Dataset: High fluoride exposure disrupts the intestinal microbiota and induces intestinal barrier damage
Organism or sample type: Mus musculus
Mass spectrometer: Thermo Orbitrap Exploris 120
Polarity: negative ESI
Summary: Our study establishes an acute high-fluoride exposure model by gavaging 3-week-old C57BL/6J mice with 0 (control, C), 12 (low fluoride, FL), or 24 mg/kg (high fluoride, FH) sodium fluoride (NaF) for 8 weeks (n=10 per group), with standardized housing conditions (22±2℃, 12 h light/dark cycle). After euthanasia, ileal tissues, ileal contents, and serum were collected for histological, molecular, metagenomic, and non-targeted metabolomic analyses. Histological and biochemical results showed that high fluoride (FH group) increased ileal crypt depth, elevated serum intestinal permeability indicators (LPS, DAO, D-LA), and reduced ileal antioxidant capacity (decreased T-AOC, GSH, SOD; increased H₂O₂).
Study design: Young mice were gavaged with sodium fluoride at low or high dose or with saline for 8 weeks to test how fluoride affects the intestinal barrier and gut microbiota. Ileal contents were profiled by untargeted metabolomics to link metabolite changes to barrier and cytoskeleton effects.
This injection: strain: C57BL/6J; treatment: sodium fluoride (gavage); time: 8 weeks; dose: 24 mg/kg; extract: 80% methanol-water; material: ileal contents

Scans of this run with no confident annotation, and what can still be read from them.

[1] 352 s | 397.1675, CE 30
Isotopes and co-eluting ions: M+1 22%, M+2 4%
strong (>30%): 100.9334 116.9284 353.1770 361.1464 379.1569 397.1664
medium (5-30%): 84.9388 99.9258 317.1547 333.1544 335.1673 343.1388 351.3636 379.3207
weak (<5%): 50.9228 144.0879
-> Mass differences fit H2O to 379.1569, 2 H2O to 361.1464, CO2 to 353.1770.

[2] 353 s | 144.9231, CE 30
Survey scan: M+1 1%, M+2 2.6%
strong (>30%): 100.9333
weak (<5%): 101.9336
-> Reads as inorganic or metal-containing ion. A better scan would help confirm this. Confidence 0.78.

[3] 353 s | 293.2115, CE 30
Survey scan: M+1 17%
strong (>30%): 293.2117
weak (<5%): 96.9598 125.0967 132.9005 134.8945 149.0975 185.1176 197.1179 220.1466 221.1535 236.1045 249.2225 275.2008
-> Probably FA 18:3;O, C18H30O3, as [M-H]-. Confidence 0.72.
Annotated peaks: m/z 293.2117 C18H29O3- precursor; m/z 275.2008 C18H27O2- loss of H2O; m/z 249.2225 C17H29O- loss of CO2; m/z 221.1535 C14H21O2- loss of C4H8O; m/z 220.1466 C14H20O2-•; m/z 197.1179 C11H17O3- loss of C7H12; m/z 185.1176 C10H17O3- loss of C8H12; m/z 149.0975 C10H13O- loss of C8H16O2; m/z 125.0967 C8H13O- loss of C10H16O2

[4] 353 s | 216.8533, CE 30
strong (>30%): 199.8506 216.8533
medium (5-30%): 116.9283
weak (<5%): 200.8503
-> Reads as inorganic or metal-containing ion. Confidence 0.80.

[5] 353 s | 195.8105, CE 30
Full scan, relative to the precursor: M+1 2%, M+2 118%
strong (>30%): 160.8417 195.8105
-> Reads as inorganic or metal-containing ion. A better scan would help confirm this. Confidence 0.68.

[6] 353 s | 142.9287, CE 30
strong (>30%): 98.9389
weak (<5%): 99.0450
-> Reads as inorganic or metal-containing ion. Confidence 0.80.

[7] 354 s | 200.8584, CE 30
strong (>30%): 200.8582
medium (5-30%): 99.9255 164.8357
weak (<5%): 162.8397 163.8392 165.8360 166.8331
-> Reads as inorganic or metal-containing ion. Confidence 0.80.

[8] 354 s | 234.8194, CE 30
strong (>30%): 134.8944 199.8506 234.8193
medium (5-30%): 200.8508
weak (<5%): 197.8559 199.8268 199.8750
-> Reads as inorganic or metal-containing ion. Confidence 0.80.

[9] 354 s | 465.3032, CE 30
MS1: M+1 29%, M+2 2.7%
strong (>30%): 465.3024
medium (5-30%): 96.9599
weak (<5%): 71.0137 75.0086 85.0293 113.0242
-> [M-H]- of C27H46O4S; a weak lead is cholesterol sulfate, CC(C)CCCC(C)C1CCC2C3CC=C4CC(OS(=O)(=O)O)CCC4(C)C3CCC12C or something close to it. Class: Steroids and steroid derivatives. Confidence 0.62.
Annotated peaks: m/z 465.3024 C27H45O4S- precursor; m/z 113.0242 C5H5O3-; m/z 96.9599 HO4S-; m/z 85.0293 C4H5O2-; m/z 75.0086 C2H3O3-; m/z 71.0137 C3H3O2-
Ranked candidates for C27H46O4S [M-H]-: cholesterol sulfate, CC(C)CCCC(C)C1CCC2C3CC=C4CC(OS(=O)(=O)O)CCC4(C)C3CCC12C: 0.41; CC(CCC(C)(C)C)C1CCC2C3CC=C4CC(OS(=O)(=O)O)CCC4(C)C3CCC12C: 0.09; CC(C)CCCC(C)C1CC2C3CC=C4CC(OS(=O)(=O)O)CCC4(C)C3CCC2(C)C1: 0.07; CC(C)CCCC(C)C1CCC2C3CC=C4CCCC(OS(=O)(=O)O)C4(C)C3CCC12C: 0.04; CCCCCCCCC1CCC2C3CC=C4CC(OS(=O)(=O)O)CCC4(C)C3CCC12C: 0.03; something else: 0.36

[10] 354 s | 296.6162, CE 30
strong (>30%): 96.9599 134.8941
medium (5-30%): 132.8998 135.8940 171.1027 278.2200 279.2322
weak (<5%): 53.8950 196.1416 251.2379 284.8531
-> Reads as inorganic or metal-containing ion. Confidence 0.80. The spectrum may be mixed.

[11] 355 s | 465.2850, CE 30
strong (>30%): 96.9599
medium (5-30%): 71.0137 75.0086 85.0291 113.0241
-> By mass alone: 113.0241 C5H5O3-, 85.0291 C4H5O2-, 75.0086 C2H3O3-, 71.0137 C3H3O2-. The spectrum may be mixed.

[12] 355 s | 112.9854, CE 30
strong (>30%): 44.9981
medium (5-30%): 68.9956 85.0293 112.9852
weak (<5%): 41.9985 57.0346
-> Composition C2F3O2-; not identified further. Much of the strong signal is not assigned to this ion.

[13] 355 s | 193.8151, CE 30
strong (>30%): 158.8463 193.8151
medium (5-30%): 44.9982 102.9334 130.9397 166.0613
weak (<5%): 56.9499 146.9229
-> Reads as inorganic or metal-containing ion. Confidence 0.80.

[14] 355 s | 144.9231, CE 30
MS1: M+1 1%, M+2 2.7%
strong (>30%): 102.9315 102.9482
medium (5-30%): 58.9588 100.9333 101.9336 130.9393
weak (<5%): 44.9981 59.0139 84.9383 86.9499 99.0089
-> Reads as inorganic or metal-containing ion. Confidence 0.80.

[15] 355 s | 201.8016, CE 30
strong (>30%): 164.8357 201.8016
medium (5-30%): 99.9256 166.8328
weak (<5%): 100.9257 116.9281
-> Reads as inorganic or metal-containing ion. Confidence 0.80.

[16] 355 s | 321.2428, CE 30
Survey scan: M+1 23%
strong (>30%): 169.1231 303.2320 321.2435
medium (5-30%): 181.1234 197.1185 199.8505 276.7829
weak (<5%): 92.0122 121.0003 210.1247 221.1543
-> Probably FA 20:3;O, C20H34O3, as [M-H]-. Confidence 0.77.
Annotated peaks: m/z 321.2435 C20H33O3- precursor; m/z 303.2320 C20H31O2- loss of H2O; m/z 221.1543 C14H21O2- loss of C6H12O; m/z 197.1185 C11H17O3- loss of C9H16; m/z 181.1234 C11H17O2- loss of C9H16O; m/z 169.1231 C10H17O2- loss of C10H16O
